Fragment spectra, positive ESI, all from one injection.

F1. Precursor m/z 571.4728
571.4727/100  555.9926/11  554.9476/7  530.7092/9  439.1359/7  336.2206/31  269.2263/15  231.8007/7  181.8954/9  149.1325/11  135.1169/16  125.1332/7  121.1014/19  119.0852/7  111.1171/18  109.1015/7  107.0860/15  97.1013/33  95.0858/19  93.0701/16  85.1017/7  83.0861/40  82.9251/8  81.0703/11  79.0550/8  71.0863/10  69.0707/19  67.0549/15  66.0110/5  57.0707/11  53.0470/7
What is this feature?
Tentative composition C37H63O4+. Elutes at 356 s.
Annotated peaks: 57.0707 C4H9+; 66.0110 C4H2O+•; 67.0549 C5H7+; 69.0707 C5H9+; 71.0863 C5H11+; 79.0550 C6H7+; 81.0703 C6H9+; 83.0861 C6H11+; 85.1017 C6H13+; 93.0701 C7H9+; 95.0858 C7H11+; 97.1013 C7H13+; 107.0860 C8H11+; 109.1015 C8H13+; 111.1171 C8H15+; 119.0852 C9H11+; 121.1014 C9H13+; 125.1332 C9H17+; 135.1169 C10H15+; 149.1325 C11H17+; 269.2263 C20H29+; 571.4727 C37H63O4+ (precursor)

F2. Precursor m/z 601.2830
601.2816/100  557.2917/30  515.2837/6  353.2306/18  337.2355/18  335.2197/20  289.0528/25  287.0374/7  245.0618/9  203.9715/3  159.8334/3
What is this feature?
C27H46NaO13+; most likely C27H46O13 as [M+Na]+. No structure assigned. Elutes at 343 s.
Annotated peaks: 287.0374 C9H12NaO9+; 289.0528 C9H14NaO9+; 335.2197 C18H32NaO4+; 337.2355 C18H34NaO4+; 353.2306 C18H34NaO5+; 515.2837 C24H44NaO10+ loss of C3H2O3; 557.2917 C26H46NaO11+ loss of CO2; 601.2816 C27H46NaO13+ (precursor)

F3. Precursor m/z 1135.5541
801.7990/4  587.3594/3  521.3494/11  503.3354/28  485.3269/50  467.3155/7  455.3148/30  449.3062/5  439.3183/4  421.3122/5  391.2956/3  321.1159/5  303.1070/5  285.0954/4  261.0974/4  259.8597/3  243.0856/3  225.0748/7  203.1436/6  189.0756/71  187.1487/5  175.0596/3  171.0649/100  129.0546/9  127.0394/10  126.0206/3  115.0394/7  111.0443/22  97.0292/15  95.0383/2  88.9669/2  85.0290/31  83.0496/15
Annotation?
[M+H]+ of C54H86O25; a weak lead is CC(=O)OC1C(O)C(OC2C(OC(=O)C34CCC(C)(C)CC3C3=CCC5C6(C)CC(O)C(OC7OC(CO)C(O)C(O)C7O)C(CO)(CO)C6CCC5(C)C3(C)CC4O)OCC(O)C2O)OC(C)C1OC1OCC(O)C(O)C1O or something close to it. Class: Prenol lipids. Elutes at 325 s.
Annotated peaks: 83.0496 C5H7O+; 85.0290 C4H5O2+; 97.0292 C5H5O2+; 111.0443 C6H7O2+; 115.0394 C5H7O3+; 127.0394 C6H7O3+; 129.0546 C6H9O3+; 171.0649 C8H11O4+; 187.1487 C14H19+; 189.0756 C8H13O5+; 203.1436 C14H19O+; 303.1070 C13H19O8+; 421.3122 C29H41O2+; 449.3062 C30H41O3+; 455.3148 C29H43O4+; 467.3155 C30H43O4+; 485.3269 C30H45O5+; 503.3354 C30H47O6+

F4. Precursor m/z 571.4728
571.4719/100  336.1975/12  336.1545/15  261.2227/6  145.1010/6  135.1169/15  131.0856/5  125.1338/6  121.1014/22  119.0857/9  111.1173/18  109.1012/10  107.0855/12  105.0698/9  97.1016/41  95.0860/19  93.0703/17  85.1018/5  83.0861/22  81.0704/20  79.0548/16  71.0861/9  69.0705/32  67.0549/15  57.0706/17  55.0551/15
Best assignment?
Tentative composition C37H63O4+. Elutes at 361 s.
Annotated peaks: 55.0551 C4H7+; 57.0706 C4H9+; 67.0549 C5H7+; 69.0705 C5H9+; 71.0861 C5H11+; 79.0548 C6H7+; 81.0704 C6H9+; 83.0861 C6H11+; 85.1018 C6H13+; 93.0703 C7H9+; 95.0860 C7H11+; 97.1016 C7H13+; 105.0698 C8H9+; 107.0855 C8H11+; 109.1012 C8H13+; 111.1173 C8H15+; 119.0857 C9H11+; 121.1014 C9H13+; 131.0856 C10H11+; 135.1169 C10H15+; 145.1010 C11H13+; 261.2227 C18H29O+; 571.4719 C37H63O4+ (precursor)

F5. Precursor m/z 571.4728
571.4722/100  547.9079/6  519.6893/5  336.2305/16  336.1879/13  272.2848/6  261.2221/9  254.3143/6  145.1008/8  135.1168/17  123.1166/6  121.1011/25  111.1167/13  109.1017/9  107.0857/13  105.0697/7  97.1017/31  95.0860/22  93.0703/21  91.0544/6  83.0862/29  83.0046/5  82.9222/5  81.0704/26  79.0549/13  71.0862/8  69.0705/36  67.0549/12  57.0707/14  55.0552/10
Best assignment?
Tentative composition C37H63O4+. Elutes at 362 s.
Annotated peaks: 55.0552 C4H7+; 57.0707 C4H9+; 67.0549 C5H7+; 69.0705 C5H9+; 71.0862 C5H11+; 79.0549 C6H7+; 81.0704 C6H9+; 83.0862 C6H11+; 91.0544 C7H7+; 93.0703 C7H9+; 95.0860 C7H11+; 97.1017 C7H13+; 105.0697 C8H9+; 107.0857 C8H11+; 109.1017 C8H13+; 111.1167 C8H15+; 121.1011 C9H13+; 123.1166 C9H15+; 135.1168 C10H15+; 145.1008 C11H13+; 261.2221 C18H29O+; 336.2305 C20H32O4+•; 571.4722 C37H63O4+ (precursor)

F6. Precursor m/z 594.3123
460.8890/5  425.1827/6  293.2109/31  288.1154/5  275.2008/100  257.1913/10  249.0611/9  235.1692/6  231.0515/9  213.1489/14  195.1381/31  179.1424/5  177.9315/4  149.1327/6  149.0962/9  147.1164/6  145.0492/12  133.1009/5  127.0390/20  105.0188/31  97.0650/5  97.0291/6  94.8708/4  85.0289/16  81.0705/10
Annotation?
C27H48NO13+; most likely C27H44O13 as [M+NH4]+. No structure assigned. Elutes at 331 s.
Annotated peaks: 81.0705 C6H9+; 85.0289 C4H5O2+; 97.0291 C5H5O2+; 97.0650 C6H9O+; 105.0188 C3H5O4+; 127.0390 C6H7O3+; 133.1009 C10H13+; 145.0492 C6H9O4+; 147.1164 C11H15+; 149.0962 C10H13O+; 149.1327 C11H17+; 195.1381 C12H19O2+; 213.1489 C12H21O3+; 231.0515 C9H11O7+; 235.1692 C15H23O2+; 249.0611 C9H13O8+; 257.1913 C18H25O+; 275.2008 C18H27O2+; 293.2109 C18H29O3+

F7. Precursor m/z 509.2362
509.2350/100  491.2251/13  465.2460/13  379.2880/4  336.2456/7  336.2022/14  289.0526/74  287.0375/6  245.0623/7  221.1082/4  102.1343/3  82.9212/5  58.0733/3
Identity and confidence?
Tentative composition C24H38NaO10+. A better scan would help confirm this. Elutes at 352 s.
Annotated peaks: 287.0375 C9H12NaO9+; 289.0526 C9H14NaO9+; 465.2460 C23H38NaO8+ loss of CO2; 491.2251 C24H36NaO9+ loss of H2O; 509.2350 C24H38NaO10+ (precursor)

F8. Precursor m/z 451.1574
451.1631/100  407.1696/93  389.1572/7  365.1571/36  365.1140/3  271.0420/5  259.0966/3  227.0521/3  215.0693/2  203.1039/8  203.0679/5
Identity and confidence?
Losses from the precursor: CO2 to 407.1696, C3H2O3 to 365.1571. Formula candidates: C20H28NaO10+ (86% of fragment height). The first would be C20H28O10 as [M+Na]+. If C20H28NaO10+: fragment formulas: 407.1696 C19H28NaO8+, 389.1572 C19H26NaO7+, 365.1571 C17H26NaO7+, 271.0420 C9H12NaO8+, 203.1039 C11H16NaO2+, 203.0679 C10H12NaO3+. Elutes at 327 s.

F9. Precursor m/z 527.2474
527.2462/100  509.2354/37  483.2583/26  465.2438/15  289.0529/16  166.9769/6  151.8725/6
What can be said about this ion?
Ion formula C24H40NaO11+; adduct and structure open. A better scan would help confirm this. Elutes at 333 s.
Annotated peaks: 289.0529 C9H14NaO9+; 483.2583 C23H40NaO9+ loss of CO2; 509.2354 C24H38NaO10+ loss of H2O; 527.2462 C24H40NaO11+ (precursor)

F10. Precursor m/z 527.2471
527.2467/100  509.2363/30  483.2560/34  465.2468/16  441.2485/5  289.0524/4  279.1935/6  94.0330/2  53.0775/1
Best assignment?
C24H40NaO11+; most likely C24H40O11 as [M+Na]+. No structure assigned. Elutes at 332 s.
Annotated peaks: 279.1935 C15H28NaO3+; 289.0524 C9H14NaO9+; 465.2468 C23H38NaO8+ loss of CH2O3; 483.2560 C23H40NaO9+ loss of CO2; 509.2363 C24H38NaO10+ loss of H2O; 527.2467 C24H40NaO11+ (precursor)

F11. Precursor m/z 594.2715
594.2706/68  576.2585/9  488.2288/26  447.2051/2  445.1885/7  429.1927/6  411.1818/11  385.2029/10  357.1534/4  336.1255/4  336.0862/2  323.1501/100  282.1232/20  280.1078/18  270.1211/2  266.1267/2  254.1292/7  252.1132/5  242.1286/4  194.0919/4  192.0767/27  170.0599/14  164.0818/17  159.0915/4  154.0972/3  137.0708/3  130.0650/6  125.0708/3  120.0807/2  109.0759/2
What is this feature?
C34H36N5O5+; most likely C34H35N5O5 as [M+H]+. No structure assigned. Class: Carboxylic acids and derivatives. Elutes at 326 s.
Annotated peaks: 130.0650 C9H8N+; 159.0915 C10H11N2+; 164.0818 C8H10N3O+; 170.0599 C11H8NO+; 192.0767 C9H10N3O2+; 194.0919 C9H12N3O2+; 252.1132 C15H14N3O+; 254.1292 C15H16N3O+; 280.1078 C16H14N3O2+; 282.1232 C16H16N3O2+; 323.1501 C18H19N4O2+; 411.1818 C25H23N4O2+ loss of C9H13NO3; 429.1927 C25H25N4O3+ loss of C9H11NO2; 445.1885 C25H25N4O4+ loss of C9H11NO; 488.2288 C27H30N5O4+ loss of C7H6O; 594.2706 C34H36N5O5+ (precursor)

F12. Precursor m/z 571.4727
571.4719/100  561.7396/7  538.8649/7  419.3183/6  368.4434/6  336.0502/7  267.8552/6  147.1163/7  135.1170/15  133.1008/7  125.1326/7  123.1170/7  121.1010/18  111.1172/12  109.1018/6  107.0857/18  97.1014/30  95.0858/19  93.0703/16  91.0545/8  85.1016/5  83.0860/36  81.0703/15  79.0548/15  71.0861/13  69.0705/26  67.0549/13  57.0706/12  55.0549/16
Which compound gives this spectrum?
Tentative composition C37H63O4+. Elutes at 359 s.
Annotated peaks: 55.0549 C4H7+; 57.0706 C4H9+; 67.0549 C5H7+; 69.0705 C5H9+; 71.0861 C5H11+; 79.0548 C6H7+; 81.0703 C6H9+; 83.0860 C6H11+; 85.1016 C6H13+; 91.0545 C7H7+; 93.0703 C7H9+; 95.0858 C7H11+; 97.1014 C7H13+; 107.0857 C8H11+; 109.1018 C8H13+; 111.1172 C8H15+; 121.1010 C9H13+; 123.1170 C9H15+; 125.1326 C9H17+; 133.1008 C10H13+; 135.1170 C10H15+; 147.1163 C11H15+; 419.3183 C26H43O4+ loss of C11H20; 571.4719 C37H63O4+ (precursor)

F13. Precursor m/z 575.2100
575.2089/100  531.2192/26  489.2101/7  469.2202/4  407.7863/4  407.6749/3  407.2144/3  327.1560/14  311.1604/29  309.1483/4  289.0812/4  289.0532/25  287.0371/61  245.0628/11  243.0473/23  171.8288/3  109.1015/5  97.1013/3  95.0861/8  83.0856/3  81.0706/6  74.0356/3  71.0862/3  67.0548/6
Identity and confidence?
C27H36NaO12+; most likely C27H36O12 as [M+Na]+. No structure assigned. Elutes at 358 s.
Annotated peaks: 67.0548 C5H7+; 71.0862 C5H11+; 81.0706 C6H9+; 83.0856 C6H11+; 95.0861 C7H11+; 97.1013 C7H13+; 109.1015 C8H13+; 243.0473 C8H12NaO7+; 245.0628 C8H14NaO7+; 287.0371 C9H12NaO9+; 289.0532 C9H14NaO9+; 327.1560 C18H24NaO4+; 469.2202 C25H34NaO7+ loss of C2H2O5; 489.2101 C24H34NaO9+ loss of C3H2O3; 531.2192 C26H36NaO10+ loss of CO2; 575.2089 C27H36NaO12+ (precursor)

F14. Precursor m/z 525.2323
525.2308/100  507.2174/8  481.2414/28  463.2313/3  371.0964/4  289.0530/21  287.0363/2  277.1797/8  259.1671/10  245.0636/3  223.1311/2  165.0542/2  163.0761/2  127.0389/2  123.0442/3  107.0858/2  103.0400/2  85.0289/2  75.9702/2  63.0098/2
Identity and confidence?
C24H38NaO11+; most likely C24H38O11 as [M+Na]+. No structure assigned. Elutes at 328 s.
Annotated peaks: 85.0289 C4H5O2+; 103.0400 C4H7O3+; 107.0858 C8H11+; 123.0442 C7H7O2+; 127.0389 C6H7O3+; 163.0761 C10H11O2+; 165.0542 C9H9O3+; 223.1311 C11H20NaO3+; 245.0636 C8H14NaO7+; 259.1671 C15H24NaO2+; 277.1797 C17H25O3+; 289.0530 C9H14NaO9+; 463.2313 C23H36NaO8+ loss of CH2O3; 481.2414 C23H38NaO9+ loss of CO2; 525.2308 C24H38NaO11+ (precursor)

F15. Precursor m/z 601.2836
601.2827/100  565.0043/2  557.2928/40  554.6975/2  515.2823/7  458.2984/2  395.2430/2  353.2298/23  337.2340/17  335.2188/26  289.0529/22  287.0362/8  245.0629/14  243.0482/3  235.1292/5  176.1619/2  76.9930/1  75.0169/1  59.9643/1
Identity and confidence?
C27H46NaO13+; most likely C27H46O13 as [M+Na]+. No structure assigned. Elutes at 341 s.
Annotated peaks: 243.0482 C8H12NaO7+; 245.0629 C8H14NaO7+; 289.0529 C9H14NaO9+; 335.2188 C18H32NaO4+; 353.2298 C18H34NaO5+; 515.2823 C24H44NaO10+ loss of C3H2O3; 557.2928 C26H46NaO11+ loss of CO2; 601.2827 C27H46NaO13+ (precursor)

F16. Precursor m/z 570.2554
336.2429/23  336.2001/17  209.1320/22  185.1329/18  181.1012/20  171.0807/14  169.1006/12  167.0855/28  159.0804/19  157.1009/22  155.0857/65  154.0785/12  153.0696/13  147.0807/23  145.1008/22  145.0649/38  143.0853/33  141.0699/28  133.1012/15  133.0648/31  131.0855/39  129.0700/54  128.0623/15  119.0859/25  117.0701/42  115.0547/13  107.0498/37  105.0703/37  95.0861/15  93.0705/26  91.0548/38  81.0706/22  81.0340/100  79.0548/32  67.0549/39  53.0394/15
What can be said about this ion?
C27H40NO12+; most likely C27H36O12 as [M+NH4]+. No structure assigned. Elutes at 357 s.
Annotated peaks: 53.0394 C4H5+; 67.0549 C5H7+; 79.0548 C6H7+; 81.0340 C5H5O+; 81.0706 C6H9+; 91.0548 C7H7+; 93.0705 C7H9+; 95.0861 C7H11+; 105.0703 C8H9+; 107.0498 C7H7O+; 115.0547 C9H7+; 117.0701 C9H9+; 119.0859 C9H11+; 128.0623 C10H8+•; 129.0700 C10H9+; 131.0855 C10H11+; 133.0648 C9H9O+; 133.1012 C10H13+; 141.0699 C11H9+; 143.0853 C11H11+; 145.0649 C10H9O+; 145.1008 C11H13+; 147.0807 C10H11O+; 153.0696 C12H9+; 154.0785 C12H10+•; 155.0857 C12H11+; 157.1009 C12H13+; 159.0804 C11H11O+; 167.0855 C13H11+; 171.0807 C12H11O+; 181.1012 C14H13+; 185.1329 C14H17+; 209.1320 C16H17+

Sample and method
Organism or sample type: Helianthus tuberosus
Mass spectrometer: Orbitrap Fusion
Study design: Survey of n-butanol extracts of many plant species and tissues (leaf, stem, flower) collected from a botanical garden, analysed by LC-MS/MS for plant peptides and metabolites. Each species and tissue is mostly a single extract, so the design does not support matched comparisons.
Setting: botanical garden, adult live plants
Material: stem
Data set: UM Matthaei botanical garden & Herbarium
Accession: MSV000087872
